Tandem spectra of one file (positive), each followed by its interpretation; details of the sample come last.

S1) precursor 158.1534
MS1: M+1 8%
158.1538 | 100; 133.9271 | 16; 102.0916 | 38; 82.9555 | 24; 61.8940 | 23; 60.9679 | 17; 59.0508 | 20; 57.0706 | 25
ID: Tentative composition C9H20NO+. Observed at 3.0 min.

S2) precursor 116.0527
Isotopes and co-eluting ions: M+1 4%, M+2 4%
69.8909 | 19; 59.9909 | 97 [CH2NS+ (C4H8 lost)]; 59.0514 | 13; 57.0705 | 100 [C4H9+ (CHNS lost)]
ID: Tentative composition C5H10NS+. Estimated probability 0.55. Observed at 3.1 min.
Chance of each structure for C5H9NS [M+H]+: Isobutyl isothiocyanate, CC(C)CN=C=S (0.35); Butyl isothiocyanate, CCCCN=C=S (0.08); 2-isothiocyanatobutane, CCC(C)N=C=S (0.03); none of these (0.54)

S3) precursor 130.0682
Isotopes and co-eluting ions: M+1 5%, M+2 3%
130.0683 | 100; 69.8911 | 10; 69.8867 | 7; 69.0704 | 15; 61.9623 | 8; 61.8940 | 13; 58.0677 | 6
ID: Tentative composition C6H12NS+. Observed at 4.3 min.

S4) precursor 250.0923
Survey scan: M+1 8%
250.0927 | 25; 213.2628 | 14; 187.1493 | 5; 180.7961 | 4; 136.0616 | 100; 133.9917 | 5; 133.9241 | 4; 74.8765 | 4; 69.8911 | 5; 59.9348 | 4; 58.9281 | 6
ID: Unknown. Observed at 4.5 min.

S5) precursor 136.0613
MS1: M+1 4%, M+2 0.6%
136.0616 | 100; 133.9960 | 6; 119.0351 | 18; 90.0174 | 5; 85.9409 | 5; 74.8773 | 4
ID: Ion formula C5H6N5+; adduct and structure open. Observed at 5.9 min.

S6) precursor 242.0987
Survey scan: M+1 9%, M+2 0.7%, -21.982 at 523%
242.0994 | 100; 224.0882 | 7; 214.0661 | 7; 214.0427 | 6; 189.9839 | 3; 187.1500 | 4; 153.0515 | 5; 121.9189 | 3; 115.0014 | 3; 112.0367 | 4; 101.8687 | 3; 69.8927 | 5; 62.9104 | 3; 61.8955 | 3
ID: Tentative composition C9H17NNaO5+. Observed at 6.4 min.

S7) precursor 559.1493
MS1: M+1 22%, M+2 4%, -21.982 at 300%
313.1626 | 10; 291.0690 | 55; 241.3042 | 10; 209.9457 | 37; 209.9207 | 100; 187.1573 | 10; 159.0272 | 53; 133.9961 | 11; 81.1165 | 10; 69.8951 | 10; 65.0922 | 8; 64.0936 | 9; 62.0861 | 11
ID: Ion formula C20H24N8NaO10+; adduct and structure open. This ion alone may not settle the call. Much of the strong signal is not assigned to this ion. Observed at 7.7 min.

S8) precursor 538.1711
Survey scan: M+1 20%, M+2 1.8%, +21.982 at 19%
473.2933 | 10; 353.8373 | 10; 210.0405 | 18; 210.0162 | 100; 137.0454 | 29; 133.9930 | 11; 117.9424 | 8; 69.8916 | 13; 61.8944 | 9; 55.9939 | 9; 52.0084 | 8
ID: Tentative composition C20H25N8O10+. The selected precursor is its M+1 isotope peak. Estimated probability 0.78. Observed at 7.7 min.

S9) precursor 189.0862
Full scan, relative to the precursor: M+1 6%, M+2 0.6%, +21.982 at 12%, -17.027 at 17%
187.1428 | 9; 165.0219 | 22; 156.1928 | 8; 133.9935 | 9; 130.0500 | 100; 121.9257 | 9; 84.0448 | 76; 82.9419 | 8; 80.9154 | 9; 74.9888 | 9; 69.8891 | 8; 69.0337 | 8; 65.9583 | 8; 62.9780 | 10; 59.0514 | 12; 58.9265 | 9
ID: Unassigned. Observed at 8.0 min.

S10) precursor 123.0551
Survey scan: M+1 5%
123.0555 | 38 [precursor]; 115.9912 | 4; 95.0607 | 40 [C5H7N2+ (CO lost)]; 81.0453 | 100 [C4H5N2+ (C2H2O lost)]; 69.8925 | 6; 68.0500 | 7 [C4H6N+ (C2HNO lost)]; 64.9458 | 5; 60.9677 | 5; 58.9275 | 5
ID: [M+H-H2O]+ of C6H8N2O2, probably imidazole propionate, O=C(O)CCc1c[nH]cn1. Class: Azoles. Estimated probability 0.80. Observed at 9.0 min.
Chance of each structure for C6H8N2O2 [M+H-H2O]+: imidazole propionate, O=C(O)CCc1c[nH]cn1 (0.80); none of these (0.20)

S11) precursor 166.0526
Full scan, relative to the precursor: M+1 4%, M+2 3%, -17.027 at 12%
166.0529 | 11 [precursor]; 149.0266 | 12 [C5H9O3S+ (NH3 lost)]; 75.0267 | 23; 74.0241 | 100 [C2H4NO2+ (C3H8OS lost)]; 69.8933 | 11; 62.0887 | 9; 56.0501 | 52 [C3H6N+]
ID: [M+H]+ of C5H11NO3S, probably Methionine sulfoxide, C[S+]([O-])CCC(N)C(=O)O. Class: Carboxylic acids and derivatives. Estimated probability 0.71. Observed at 10.9 min.
Chance of each structure for C5H11NO3S [M+H]+: Methionine sulfoxide, C[S+]([O-])CCC(N)C(=O)O (0.71); none of these (0.29)

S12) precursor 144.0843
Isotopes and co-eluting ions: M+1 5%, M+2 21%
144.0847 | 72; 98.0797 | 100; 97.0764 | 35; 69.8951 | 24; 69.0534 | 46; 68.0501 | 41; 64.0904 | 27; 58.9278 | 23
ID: Precursor loses CH2O2 to 98.0797, C2H5NO2 to 69.0534. Observed at 11.1 min.

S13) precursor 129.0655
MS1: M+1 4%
129.0652 | 26 [precursor]; 101.0721 | 6; 100.0395 | 10 [C4H6NO2+ (CH3N lost)]; 88.0400 | 8 [C3H6NO2+ (C2H3N lost)]; 83.0609 | 100 [C4H7N2+ (CH2O2 lost)]; 69.8945 | 5; 61.0657 | 5 [C3H9O+ (C2N2O lost)]; 60.9676 | 8; 59.0611 | 6 [C2H7N2+ (C3H2O2 lost)]
ID: C5H9N2O2+; most likely C5H8N2O2 as [M+H]+. No structure assigned. Class: Carboxylic acids and derivatives. Estimated probability 0.85. Observed at 11.3 min.
Chance of each structure for C5H8N2O2 [M+H]+: 1,2,5,6-tetrahydropyrimidine-6-carboxylic acid, O=C(O)C1CC=NCN1 (0.10); 1,2,3,6-tetrahydropyrazine-2-carboxylic acid, O=C(O)C1CN=CCN1 (0.08); none of these (0.82)

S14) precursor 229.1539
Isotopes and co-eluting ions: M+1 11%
229.1546 | 100 [precursor]; 213.8262 | 16; 202.8147 | 4; 142.0859 | 10 [C7H12NO2+ (C4H9NO lost)]; 70.0658 | 49 [C4H8N+]; 69.8921 | 5; 64.0917 | 6; 63.0481 | 4; 62.9783 | 5; 60.0816 | 6 [C3H10N+]; 59.9346 | 5; 58.0658 | 9 [C3H8N+]; 57.9064 | 5
ID: Tentative composition C11H21N2O3+. Estimated probability 0.56. Observed at 12.2 min.

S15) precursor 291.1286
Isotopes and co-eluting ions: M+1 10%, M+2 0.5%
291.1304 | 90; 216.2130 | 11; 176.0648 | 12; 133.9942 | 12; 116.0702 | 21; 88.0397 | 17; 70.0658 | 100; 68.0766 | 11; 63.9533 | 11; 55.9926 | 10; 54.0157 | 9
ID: No annotation. Observed at 13.5 min.

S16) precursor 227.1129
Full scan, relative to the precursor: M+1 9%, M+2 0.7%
227.1134 | 17 [precursor]; 210.0869 | 29 [C9H12N3O3+ (NH3 lost)]; 209.7799 | 54; 209.1020 | 4; 181.1084 | 16 [C8H13N4O+ (CH2O2 lost)]; 180.8844 | 3; 180.0763 | 6 [C8H10N3O2+ (CH5NO lost)]; 164.0814 | 12 [C8H10N3O+ (CH5NO2 lost)]; 156.0766 | 45 [C6H10N3O2+ (piece *NC(Cc1cnc[nH]1)C(=O)O)]; 152.0809 | 5 [C7H10N3O+ (C2H5NO2 lost)]; 122.0711 | 10 [C6H8N3+]; 110.0715 | 100 [C5H8N3+ histidine immonium]; 95.0606 | 11 [C5H7N2+]; 93.0449 | 12 [C5H5N2+]; 83.0611 | 16 [C4H7N2+ (piece *Cc1cnc[nH]1)]; 82.0529 | 3; 69.8948 | 5; 64.0925 | 3; 62.0922 | 4; 60.0598 | 4; 59.9336 | 4; 56.0502 | 5 [C3H6N+]
ID: [M+H]+ of C9H14N4O3, probably Carnosine, NCCC(=O)NC(Cc1cnc[nH]1)C(=O)O. Class: Peptidomimetics. Estimated probability 0.83. Observed at 13.8 min.
Chance of each structure for C9H14N4O3 [M+H]+: Carnosine, NCCC(=O)NC(Cc1cnc[nH]1)C(=O)O (0.83); none of these (0.17)

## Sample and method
Source: Mus musculus
Acquired on: Thermo Q Exactive Orbitrap
Dose: 0.6 ug/g body weight
Time: postnatal day 17
Health: oxygen-induced retinopathy
Strain: C57BL/6J
Treatment: L-serine
Material: retina
Project: Exogenous L-serine supply protects against retinopathy of prematurity in a murine model
